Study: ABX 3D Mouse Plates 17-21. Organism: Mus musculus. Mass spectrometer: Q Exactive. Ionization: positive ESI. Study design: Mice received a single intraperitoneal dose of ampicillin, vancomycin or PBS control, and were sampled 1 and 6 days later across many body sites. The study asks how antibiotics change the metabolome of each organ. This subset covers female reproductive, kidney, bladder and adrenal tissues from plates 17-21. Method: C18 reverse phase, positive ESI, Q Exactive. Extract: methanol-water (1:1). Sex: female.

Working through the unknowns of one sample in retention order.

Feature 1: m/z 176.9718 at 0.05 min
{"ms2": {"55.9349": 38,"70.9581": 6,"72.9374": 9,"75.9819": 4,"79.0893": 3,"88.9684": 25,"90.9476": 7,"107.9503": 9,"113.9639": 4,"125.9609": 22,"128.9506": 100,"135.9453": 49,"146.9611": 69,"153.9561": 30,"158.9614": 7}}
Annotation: Reads as inorganic or metal-containing ion. Confidence 0.80.

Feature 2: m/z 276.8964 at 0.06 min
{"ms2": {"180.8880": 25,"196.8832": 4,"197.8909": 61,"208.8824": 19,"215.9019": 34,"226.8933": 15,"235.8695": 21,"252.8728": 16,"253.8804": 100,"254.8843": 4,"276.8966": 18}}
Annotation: Reads as inorganic or metal-containing ion. Confidence 0.80.

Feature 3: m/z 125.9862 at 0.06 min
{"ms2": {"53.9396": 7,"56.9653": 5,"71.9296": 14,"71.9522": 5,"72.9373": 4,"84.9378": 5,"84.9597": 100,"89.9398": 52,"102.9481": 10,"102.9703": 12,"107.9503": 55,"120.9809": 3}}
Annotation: Reads as inorganic or metal-containing ion. Confidence 0.80.

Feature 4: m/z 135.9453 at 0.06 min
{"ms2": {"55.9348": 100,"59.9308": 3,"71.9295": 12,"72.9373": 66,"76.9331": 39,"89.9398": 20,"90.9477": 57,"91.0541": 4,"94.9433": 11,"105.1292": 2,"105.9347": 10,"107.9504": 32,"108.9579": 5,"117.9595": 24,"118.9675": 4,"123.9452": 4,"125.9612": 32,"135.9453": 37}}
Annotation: Reads as inorganic or metal-containing ion. Confidence 0.80.

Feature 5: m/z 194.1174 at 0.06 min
{"ms2": {"58.0656": [18, "C3H8N+"],"81.0334": 1,"107.0492": 2,"111.9680": 5,"114.8683": 1,"129.9789": 2,"135.0440": [57, "C8H7O2+"],"179.0833": 1,"188.9245": 2,"194.1175": [100, "C11H16NO2+ precursor"]}}
Annotation: Tentatively (4-carboxyphenyl)methyl-trimethylazanium, C[N+](C)(C)Cc1ccc(C(=O)O)cc1 (C11H16NO2, [M]+). Confidence 0.58.
Candidates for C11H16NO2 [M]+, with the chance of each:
(4-carboxyphenyl)methyl-trimethylazanium, C[N+](C)(C)Cc1ccc(C(=O)O)cc1, p=0.58
(3-carboxyphenyl)methyl-trimethylazanium, C[N+](C)(C)Cc1cccc(C(=O)O)c1, p=0.06
other, p=0.36

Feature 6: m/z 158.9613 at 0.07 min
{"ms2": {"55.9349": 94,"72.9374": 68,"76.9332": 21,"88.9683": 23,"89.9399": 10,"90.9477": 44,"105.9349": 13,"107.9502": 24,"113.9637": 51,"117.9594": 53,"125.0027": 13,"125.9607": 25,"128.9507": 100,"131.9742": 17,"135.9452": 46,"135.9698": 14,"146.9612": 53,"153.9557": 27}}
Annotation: Reads as inorganic or metal-containing ion. Confidence 0.80.

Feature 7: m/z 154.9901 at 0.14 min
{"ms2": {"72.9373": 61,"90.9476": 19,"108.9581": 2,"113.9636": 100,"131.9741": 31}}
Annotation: Reads as inorganic or metal-containing ion. Confidence 0.80.

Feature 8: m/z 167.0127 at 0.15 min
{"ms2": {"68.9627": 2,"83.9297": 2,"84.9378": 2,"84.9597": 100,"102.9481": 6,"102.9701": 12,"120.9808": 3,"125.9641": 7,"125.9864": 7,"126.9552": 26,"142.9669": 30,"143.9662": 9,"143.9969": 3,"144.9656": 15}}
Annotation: Reads as inorganic or metal-containing ion. Confidence 0.80.

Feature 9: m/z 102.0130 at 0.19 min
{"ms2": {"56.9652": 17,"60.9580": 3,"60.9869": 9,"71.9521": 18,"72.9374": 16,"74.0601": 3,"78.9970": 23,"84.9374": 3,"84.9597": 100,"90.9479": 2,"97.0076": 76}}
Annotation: Reads as inorganic or metal-containing ion. Confidence 0.80.

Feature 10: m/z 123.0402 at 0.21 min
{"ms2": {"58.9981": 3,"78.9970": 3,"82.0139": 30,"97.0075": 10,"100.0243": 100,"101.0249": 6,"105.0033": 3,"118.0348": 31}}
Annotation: Probably not a sample metabolite as such: magnesium adduct ion, MgC4H7N2O+. Confidence 0.89.

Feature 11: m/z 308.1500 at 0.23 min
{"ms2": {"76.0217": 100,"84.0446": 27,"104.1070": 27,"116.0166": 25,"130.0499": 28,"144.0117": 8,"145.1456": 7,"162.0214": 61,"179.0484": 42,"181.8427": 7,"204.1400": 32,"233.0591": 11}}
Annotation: No formula scored well. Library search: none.

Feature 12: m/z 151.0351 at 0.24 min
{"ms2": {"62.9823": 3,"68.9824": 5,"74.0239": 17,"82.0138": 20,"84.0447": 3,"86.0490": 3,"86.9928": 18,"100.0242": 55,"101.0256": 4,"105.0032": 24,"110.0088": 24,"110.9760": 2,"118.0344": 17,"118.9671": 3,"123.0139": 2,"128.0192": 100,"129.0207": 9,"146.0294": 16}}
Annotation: Probably not a sample metabolite as such: magnesium adduct ion, MgC5H7N2O2+. A better scan would help confirm this. Confidence 0.77.

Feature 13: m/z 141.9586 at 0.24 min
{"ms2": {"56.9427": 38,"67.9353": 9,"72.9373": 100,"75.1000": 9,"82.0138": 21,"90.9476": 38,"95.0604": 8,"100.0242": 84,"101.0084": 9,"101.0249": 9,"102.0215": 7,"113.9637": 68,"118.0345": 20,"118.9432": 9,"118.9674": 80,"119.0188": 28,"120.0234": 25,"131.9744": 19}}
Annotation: Reads as inorganic or metal-containing ion. A better scan would help confirm this. Confidence 0.78.

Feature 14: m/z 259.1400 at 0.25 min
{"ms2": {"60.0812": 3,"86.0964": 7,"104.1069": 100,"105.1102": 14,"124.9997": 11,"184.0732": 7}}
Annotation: Candidate ion formulas, none certain: C10H19N4O4+ (score 0.41, explains 68%). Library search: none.

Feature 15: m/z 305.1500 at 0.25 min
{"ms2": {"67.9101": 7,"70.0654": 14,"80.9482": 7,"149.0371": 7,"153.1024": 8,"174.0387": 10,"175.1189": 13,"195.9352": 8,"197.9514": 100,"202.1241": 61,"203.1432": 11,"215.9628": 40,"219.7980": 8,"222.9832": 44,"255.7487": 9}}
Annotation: No formula scored well. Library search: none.

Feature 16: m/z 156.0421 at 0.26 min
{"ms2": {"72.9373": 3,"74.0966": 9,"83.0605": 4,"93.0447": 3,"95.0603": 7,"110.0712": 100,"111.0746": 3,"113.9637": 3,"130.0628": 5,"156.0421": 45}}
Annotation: Reads as inorganic or metal-containing ion. A better scan would help confirm this. Confidence 0.78.

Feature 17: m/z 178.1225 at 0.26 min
{"ms2": {"56.9653": 3,"58.0656": [21, "C3H8N+"],"58.9955": 2,"70.0655": [3, "C4H8N+"],"76.0218": 28,"91.0542": [15, "C7H7+"],"114.9352": 2,"116.0163": 9,"119.0491": [65, "C8H7O+"],"133.0352": 2,"136.9310": 4,"137.0459": 11,"149.0121": 3,"154.9422": 15,"155.9750": 3,"162.0219": 3,"172.9523": 27,"178.1226": [100, "C11H16NO+ precursor"]}}
Annotation: C11H16NO+; most likely C11H16NO as [M]+. No structure assigned. Confidence 0.76.
Candidates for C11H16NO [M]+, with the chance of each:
trimethyl(phenacyl)azanium, C[N+](C)(C)CC(=O)c1ccccc1, p=0.20
(2-formylphenyl)methyl-trimethylazanium, C[N+](C)(C)Cc1ccccc1C=O, p=0.19
(3-formylphenyl)methyl-trimethylazanium, C[N+](C)(C)Cc1cccc(C=O)c1, p=0.08
other, p=0.53

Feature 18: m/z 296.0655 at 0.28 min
{"ms2": {"86.0965": [14, "C5H12N+"],"104.1069": [100, "C5H14NO+ choline"],"105.1103": 2,"236.9925": [29, "C5H11KO6P+ (*CCOP(=O)([O-])OCC(O)CO)"],"296.0655": [26, "C8H20KNO6P+ precursor"]}}
Annotation: [M+K]+ of C8H20NO6P, probably Glycero-3-phosphocholine, C[N+](C)(C)CCOP(=O)([O-])OCC(O)CO. Likely class: Glycerophospholipids. Confidence 0.87.
Candidates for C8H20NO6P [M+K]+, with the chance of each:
Glycero-3-phosphocholine, C[N+](C)(C)CCOP(=O)([O-])OCC(O)CO, p=0.87
other, p=0.13

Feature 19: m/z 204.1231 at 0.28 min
{"ms2": {"58.0656": 2,"60.0812": [16, "C3H10N+"],"70.0653": 3,"84.0808": 4,"85.0284": [100, "C4H5O2+"],"88.0869": 3,"112.1120": [24, "C7H14N+"],"113.1153": 3,"116.0706": 3,"129.1385": 25,"130.1421": 2,"144.1018": 3,"145.0494": [14, "C6H9O4+"],"181.9787": 2,"199.9892": 2,"204.1230": [29, "C9H18NO4+ precursor"]}}
Annotation: Tentatively Acetylcarnitine, CC(=O)OC(CC(=O)O)C[N+](C)(C)C or a related isomer (C9H18NO4, [M]+). Confidence 0.70.
Candidates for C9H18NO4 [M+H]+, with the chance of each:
Acetylcarnitine, CC(=O)OC(CC(=O)O)C[N+](C)(C)C, p=0.30
other, p=0.70

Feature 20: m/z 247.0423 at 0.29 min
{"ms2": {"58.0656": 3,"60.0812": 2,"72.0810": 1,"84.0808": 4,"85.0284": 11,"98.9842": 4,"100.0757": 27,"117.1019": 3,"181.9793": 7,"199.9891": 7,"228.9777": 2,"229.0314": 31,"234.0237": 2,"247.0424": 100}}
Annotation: Losses from the precursor: H2O to 229.0314. Candidate ion formulas, none certain: C5H15N2O5S2+ (score 0.18, explains 68%). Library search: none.

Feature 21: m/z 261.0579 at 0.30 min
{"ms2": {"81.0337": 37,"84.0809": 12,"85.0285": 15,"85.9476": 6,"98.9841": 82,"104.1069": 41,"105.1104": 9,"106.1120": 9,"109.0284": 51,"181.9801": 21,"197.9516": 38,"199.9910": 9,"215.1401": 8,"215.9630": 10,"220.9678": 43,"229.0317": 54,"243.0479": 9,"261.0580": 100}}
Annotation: Losses from the precursor: H2O to 243.0479, CH4O to 229.0317. No formula scored well. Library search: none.

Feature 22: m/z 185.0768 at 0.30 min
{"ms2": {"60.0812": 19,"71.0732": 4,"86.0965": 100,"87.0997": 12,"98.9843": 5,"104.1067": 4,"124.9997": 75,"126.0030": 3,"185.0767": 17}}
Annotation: Best structure, with high confidence: Phosphocholine, C[N+](C)(C)CCOP(=O)([O-])O (C5H15NO4P, [M]+). What was isolated is the M+1 isotope of that ion. Confidence 0.90.

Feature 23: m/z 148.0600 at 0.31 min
{"ms2": {"56.0499": 3,"71.9295": 2,"72.9373": 3,"84.0444": [100, "C4H6NO+"],"84.0808": 17,"85.0476": 3,"89.9399": 10,"102.0549": [25, "C4H8NO2+"],"107.9504": 8,"116.9717": 2,"119.0491": 4,"125.9609": 9,"128.9506": 5,"129.9528": 3,"130.0498": [25, "C5H8NO3+"],"130.0863": 5,"130.9663": 12,"148.0600": [3, "C5H10NO4+ precursor"]}}
Annotation: [M+H]+ of C5H9NO4, probably glutamic acid, NC(CCC(=O)O)C(=O)O. A better scan would help confirm this. Confidence 0.87.
Candidates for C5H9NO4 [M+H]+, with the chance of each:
glutamic acid, NC(CCC(=O)O)C(=O)O, p=0.87
other, p=0.13

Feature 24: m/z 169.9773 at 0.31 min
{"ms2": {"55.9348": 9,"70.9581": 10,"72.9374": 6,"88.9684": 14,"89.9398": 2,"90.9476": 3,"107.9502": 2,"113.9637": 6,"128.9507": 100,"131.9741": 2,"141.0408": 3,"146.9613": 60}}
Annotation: Reads as inorganic or metal-containing ion. Confidence 0.80.

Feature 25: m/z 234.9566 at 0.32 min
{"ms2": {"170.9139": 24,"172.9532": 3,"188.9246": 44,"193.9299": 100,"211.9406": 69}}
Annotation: Reads as inorganic or metal-containing ion. Confidence 0.80.
